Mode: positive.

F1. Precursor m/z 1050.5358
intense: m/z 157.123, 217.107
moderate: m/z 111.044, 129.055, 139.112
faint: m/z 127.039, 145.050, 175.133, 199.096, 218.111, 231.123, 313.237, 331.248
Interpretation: Ion C46H84NO25+, likely [M+NH4]+ of C46H80O25; structure open. Observed at 356 s.
Peak assignments: 111.044 C6H7O2+ | 129.055 C6H9O3+ | 139.112 C9H15O+ | 145.050 C6H9O4+ | 157.123 C9H17O2+ | 217.107 C10H17O5+

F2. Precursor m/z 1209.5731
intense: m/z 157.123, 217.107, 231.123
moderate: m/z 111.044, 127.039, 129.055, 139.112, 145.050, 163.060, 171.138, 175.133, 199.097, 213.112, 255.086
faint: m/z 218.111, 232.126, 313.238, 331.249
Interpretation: Small ions: 171.138 C10H19O2+, 157.123 C9H17O2+, 145.050 C6H9O4+, 139.112 C9H15O+, 129.055 C6H9O3+, 127.039 C6H7O3+, 111.044 C6H7O2+. No confident formula. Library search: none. Observed at 359 s.

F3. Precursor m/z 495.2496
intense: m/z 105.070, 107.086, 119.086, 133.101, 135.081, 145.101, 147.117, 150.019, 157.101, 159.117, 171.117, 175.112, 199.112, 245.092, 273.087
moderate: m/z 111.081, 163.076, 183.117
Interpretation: Ion C28H35N2O6+, likely [M+H]+ of C28H34N2O6; structure open. Observed at 360 s.
Peak assignments: 105.070 C8H9+ | 107.086 C8H11+ | 111.081 C7H11O+ | 119.086 C9H11+ | 133.101 C10H13+ | 135.081 C9H11O+ | 145.101 C11H13+ | 147.117 C11H15+ | 150.019 C7H4NO3+ | 157.101 C12H13+ | 159.117 C12H15+ | 163.076 C10H11O2+ | 171.117 C13H15+ | 175.112 C12H15O+ | 183.117 C14H15+ | 199.112 C14H15O+ | 245.092 C13H13N2O3+ | 273.087 C14H13N2O4+

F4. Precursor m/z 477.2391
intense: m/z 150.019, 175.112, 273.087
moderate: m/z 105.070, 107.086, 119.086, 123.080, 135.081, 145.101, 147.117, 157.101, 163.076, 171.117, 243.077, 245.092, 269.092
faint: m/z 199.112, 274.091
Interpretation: Tentative composition C28H33N2O5+. Another ion of the same compound would help confirm this. Observed at 366 s.
Peak assignments: 105.070 C8H9+ | 107.086 C8H11+ | 119.086 C9H11+ | 123.080 C8H11O+ | 135.081 C9H11O+ | 145.101 C11H13+ | 147.117 C11H15+ | 150.019 C7H4NO3+ | 157.101 C12H13+ | 163.076 C10H11O2+ | 171.117 C13H15+ | 175.112 C12H15O+ | 199.112 C14H15O+ | 243.077 C13H11N2O3+ | 245.092 C13H13N2O3+ | 269.092 C15H13N2O3+ | 273.087 C14H13N2O4+

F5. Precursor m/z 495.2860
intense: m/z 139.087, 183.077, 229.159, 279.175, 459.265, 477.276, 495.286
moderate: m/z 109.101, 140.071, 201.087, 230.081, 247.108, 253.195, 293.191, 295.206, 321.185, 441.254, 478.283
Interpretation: Ion C29H39N2O5+, likely [M+H]+ of C29H38N2O5; structure open. Observed at 374 s.
Peak assignments: 109.101 C8H13+ | 139.087 C7H11N2O+ | 140.071 C7H10NO2+ | 183.077 C8H11N2O3+ | 201.087 C8H13N2O4+ | 229.159 C16H21O+ | 230.081 C13H12NO3+ | 247.108 C13H15N2O3+ | 253.195 C19H25+ | 279.175 C20H23O+ | 293.191 C21H25O+ | 295.206 C21H27O+ | 321.185 C22H25O2+ (C7H14N2O3 lost) | 441.254 C29H33N2O2+ (3 H2O lost) | 459.265 C29H35N2O3+ (2 H2O lost) | 477.276 C29H37N2O4+ (H2O lost) | 478.283 C29H38N2O4+• | 495.286 C29H39N2O5+ (precursor)

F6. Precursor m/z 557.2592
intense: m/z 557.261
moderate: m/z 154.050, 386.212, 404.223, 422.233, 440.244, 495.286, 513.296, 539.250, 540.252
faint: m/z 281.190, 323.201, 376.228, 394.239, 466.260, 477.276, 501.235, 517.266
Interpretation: Mass differences fit H2O to 539.250. Small ions: 154.050 C7H8NO3+. No confident formula. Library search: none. Observed at 377 s.

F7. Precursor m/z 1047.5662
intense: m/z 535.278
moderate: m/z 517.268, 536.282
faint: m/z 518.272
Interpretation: Tentative composition C58H80N4NaO12+. Some main peaks are unassigned, so the spectrum may be mixed. Observed at 379 s.

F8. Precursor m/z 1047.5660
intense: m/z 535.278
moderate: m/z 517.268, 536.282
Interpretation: Tentative composition C58H80N4NaO12+. Some main peaks are unassigned, so the spectrum may be mixed. Observed at 383 s.

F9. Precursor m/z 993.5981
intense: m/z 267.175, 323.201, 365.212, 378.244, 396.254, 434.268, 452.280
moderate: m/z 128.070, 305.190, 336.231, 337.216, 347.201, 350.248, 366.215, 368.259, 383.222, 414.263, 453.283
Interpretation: Tentative composition C58H81N4O10+. Another ion of the same compound would help confirm this. Observed at 390 s.
Peak assignments: 128.070 C6H10NO2+ | 267.175 C19H23O+ | 305.190 C22H25O+ | 323.201 C22H27O2+ | 337.216 C23H29O2+ | 347.201 C24H27O2+ | 350.248 C24H32NO+ | 365.212 C24H29O3+ | 368.259 C24H34NO2+ | 378.244 C25H32NO2+ | 383.222 C24H31O4+ | 396.254 C25H34NO3+ | 414.263 C25H36NO4+ | 452.280 C28H38NO4+

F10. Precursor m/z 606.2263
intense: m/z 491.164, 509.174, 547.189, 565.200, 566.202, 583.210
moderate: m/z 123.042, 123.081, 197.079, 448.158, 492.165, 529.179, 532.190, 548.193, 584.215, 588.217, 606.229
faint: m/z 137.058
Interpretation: Mass differences fit H2O to 588.217. Small ions: 123.081 C8H11O+. No confident formula. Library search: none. Observed at 392 s.

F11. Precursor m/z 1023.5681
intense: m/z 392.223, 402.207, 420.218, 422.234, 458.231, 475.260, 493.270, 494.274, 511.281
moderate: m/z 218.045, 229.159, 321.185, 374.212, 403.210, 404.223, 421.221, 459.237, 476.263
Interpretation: No confident formula. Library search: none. Observed at 393 s.

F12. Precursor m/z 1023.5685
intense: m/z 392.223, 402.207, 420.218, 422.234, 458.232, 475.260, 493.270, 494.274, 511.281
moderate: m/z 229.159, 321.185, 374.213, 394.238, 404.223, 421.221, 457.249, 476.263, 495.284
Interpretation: No confident formula. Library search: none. Observed at 399 s.

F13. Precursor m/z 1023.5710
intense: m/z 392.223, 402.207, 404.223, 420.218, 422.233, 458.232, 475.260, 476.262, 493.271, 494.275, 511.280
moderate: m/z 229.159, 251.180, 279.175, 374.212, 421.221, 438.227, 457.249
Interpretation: No confident formula. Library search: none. Observed at 399 s.

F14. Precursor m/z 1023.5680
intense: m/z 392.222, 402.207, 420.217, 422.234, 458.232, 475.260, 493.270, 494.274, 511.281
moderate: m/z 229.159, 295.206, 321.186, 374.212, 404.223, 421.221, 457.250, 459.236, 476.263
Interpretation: No confident formula. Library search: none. Observed at 399 s.

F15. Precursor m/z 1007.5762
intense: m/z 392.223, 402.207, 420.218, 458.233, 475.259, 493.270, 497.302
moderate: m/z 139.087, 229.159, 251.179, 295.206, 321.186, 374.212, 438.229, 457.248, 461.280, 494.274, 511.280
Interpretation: Small ions: 139.087 C7H11N2O+. No confident formula. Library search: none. Observed at 401 s.

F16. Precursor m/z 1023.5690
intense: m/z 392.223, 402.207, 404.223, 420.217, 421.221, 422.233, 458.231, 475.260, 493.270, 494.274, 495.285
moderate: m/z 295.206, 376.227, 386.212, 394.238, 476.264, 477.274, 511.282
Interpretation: No confident formula. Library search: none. Observed at 406 s.

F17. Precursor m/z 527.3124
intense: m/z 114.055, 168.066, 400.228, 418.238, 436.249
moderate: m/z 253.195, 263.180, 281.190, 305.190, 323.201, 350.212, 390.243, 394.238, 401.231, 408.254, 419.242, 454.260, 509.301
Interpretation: Tentative composition C30H43N2O6+. Observed at 407 s.
Peak assignments: 114.055 C5H8NO2+ | 168.066 C8H10NO3+ | 253.195 C19H25+ | 263.180 C20H23+ | 281.190 C20H25O+ | 305.190 C22H25O+ | 323.201 C22H27O2+ | 350.212 C23H28NO2+ (C7H15NO4 lost) | 390.243 C26H32NO2+ (C4H11NO4 lost) | 394.238 C25H32NO3+ (C5H11NO3 lost) | 400.228 C27H30NO2+ (C3H13NO4 lost) | 408.254 C26H34NO3+ (C4H9NO3 lost) | 418.238 C27H32NO3+ (C3H11NO3 lost) | 436.249 C27H34NO4+ (C3H9NO2 lost) | 454.260 C27H36NO5+ (C3H7NO lost) | 509.301 C30H41N2O5+ (H2O lost)

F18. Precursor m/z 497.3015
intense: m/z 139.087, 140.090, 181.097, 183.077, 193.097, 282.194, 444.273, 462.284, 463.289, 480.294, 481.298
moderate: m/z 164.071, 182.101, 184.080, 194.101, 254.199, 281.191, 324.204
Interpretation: Ion C29H41N2O5+, likely [M+H]+ of C29H40N2O5; structure open. Observed at 408 s.
Peak assignments: 139.087 C7H11N2O+ | 164.071 C9H10NO2+ | 181.097 C9H13N2O2+ | 183.077 C8H11N2O3+ | 193.097 C10H13N2O2+ | 281.191 C20H25O+ | 282.194 C15H26N2O3+• | 324.204 C17H28N2O4+• | 444.273 C26H38NO5+ (C3H3N lost)

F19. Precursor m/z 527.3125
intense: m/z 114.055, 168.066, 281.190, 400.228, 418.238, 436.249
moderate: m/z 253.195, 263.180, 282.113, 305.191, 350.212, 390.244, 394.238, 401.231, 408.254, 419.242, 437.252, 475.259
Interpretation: Tentative composition C30H43N2O6+. Observed at 412 s.
Peak assignments: 114.055 C5H8NO2+ | 168.066 C8H10NO3+ | 253.195 C19H25+ | 263.180 C20H23+ | 281.190 C20H25O+ | 282.113 C17H16NO3+ | 305.191 C22H25O+ | 350.212 C23H28NO2+ (C7H15NO4 lost) | 390.244 C26H32NO2+ (C4H11NO4 lost) | 394.238 C25H32NO3+ (C5H11NO3 lost) | 400.228 C27H30NO2+ (C3H13NO4 lost) | 408.254 C26H34NO3+ (C4H9NO3 lost) | 418.238 C27H32NO3+ (C3H11NO3 lost) | 436.249 C27H34NO4+ (C3H9NO2 lost) | 475.259 C29H35N2O4+ (CH8O2 lost)

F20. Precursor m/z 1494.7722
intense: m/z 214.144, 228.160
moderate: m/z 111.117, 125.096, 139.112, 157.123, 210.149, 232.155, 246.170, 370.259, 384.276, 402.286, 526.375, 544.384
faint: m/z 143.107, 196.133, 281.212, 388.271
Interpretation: Small ions: 157.123 C9H17O2+, 139.112 C9H15O+, 125.096 C8H13O+, 111.117 C8H15+. No confident formula. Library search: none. Observed at 416 s.

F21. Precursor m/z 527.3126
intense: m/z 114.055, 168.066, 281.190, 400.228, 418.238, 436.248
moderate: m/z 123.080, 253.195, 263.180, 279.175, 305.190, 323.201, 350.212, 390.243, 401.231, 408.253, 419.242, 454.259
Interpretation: Tentative composition C30H43N2O6+. Observed at 420 s.
Peak assignments: 114.055 C5H8NO2+ | 123.080 C8H11O+ | 168.066 C8H10NO3+ | 253.195 C19H25+ | 263.180 C20H23+ | 279.175 C20H23O+ | 281.190 C20H25O+ | 305.190 C22H25O+ | 323.201 C22H27O2+ | 350.212 C23H28NO2+ (C7H15NO4 lost) | 390.243 C26H32NO2+ (C4H11NO4 lost) | 400.228 C27H30NO2+ (C3H13NO4 lost) | 408.253 C26H34NO3+ (C4H9NO3 lost) | 418.238 C27H32NO3+ (C3H11NO3 lost) | 436.248 C27H34NO4+ (C3H9NO2 lost) | 454.259 C27H36NO5+ (C3H7NO lost)

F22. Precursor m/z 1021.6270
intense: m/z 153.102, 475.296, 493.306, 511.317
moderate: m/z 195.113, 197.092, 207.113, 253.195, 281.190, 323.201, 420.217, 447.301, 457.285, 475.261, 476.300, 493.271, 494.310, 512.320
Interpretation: Tentative composition C60H85N4O10+. Another ion of the same compound would help confirm this. Observed at 425 s.
Peak assignments: 153.102 C8H13N2O+ | 195.113 C10H15N2O2+ | 197.092 C9H13N2O3+ | 207.113 C11H15N2O2+ | 253.195 C19H25+ | 281.190 C20H25O+ | 323.201 C22H27O2+ | 420.217 C26H30NO4+ | 447.301 C29H39N2O2+ | 457.285 C30H37N2O2+ | 475.261 C29H35N2O4+ | 475.296 C30H39N2O3+ | 493.271 C29H37N2O5+ | 493.306 C30H41N2O4+ | 511.317 C30H43N2O5+

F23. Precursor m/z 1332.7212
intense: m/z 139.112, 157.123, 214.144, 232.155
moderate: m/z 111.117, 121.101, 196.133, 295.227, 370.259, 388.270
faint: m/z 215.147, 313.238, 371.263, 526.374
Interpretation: Small ions: 157.123 C9H17O2+, 139.112 C9H15O+, 121.101 C9H13+, 111.117 C8H15+. No confident formula. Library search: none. Observed at 426 s.

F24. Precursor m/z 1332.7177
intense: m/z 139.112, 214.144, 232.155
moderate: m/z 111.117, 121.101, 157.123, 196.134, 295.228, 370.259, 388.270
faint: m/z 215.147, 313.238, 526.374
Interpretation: Small ions: 157.123 C9H17O2+, 139.112 C9H15O+, 121.101 C9H13+, 111.117 C8H15+. No confident formula. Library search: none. Observed at 426 s.

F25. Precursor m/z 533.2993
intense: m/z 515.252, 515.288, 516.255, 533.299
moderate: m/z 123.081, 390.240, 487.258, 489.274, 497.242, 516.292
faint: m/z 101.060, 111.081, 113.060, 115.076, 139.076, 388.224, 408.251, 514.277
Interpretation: Ion formula C30H42N2NaO5+; adduct and structure open. Another ion of the same compound would help confirm this. Observed at 428 s.

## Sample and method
Source: Lysobacter sp. YR284
MS platform: Q Exactive
Study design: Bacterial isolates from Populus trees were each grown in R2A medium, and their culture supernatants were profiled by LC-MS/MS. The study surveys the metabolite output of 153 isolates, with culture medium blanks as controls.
Run details: strain: Lysobacter sp. YR284; method: C18 reverse phase, positive mode, Q Exactive; medium: R2A; extract: methanol-water (1:1); material: culture supernatant
Dataset: Populus trees 153 microbial isolates
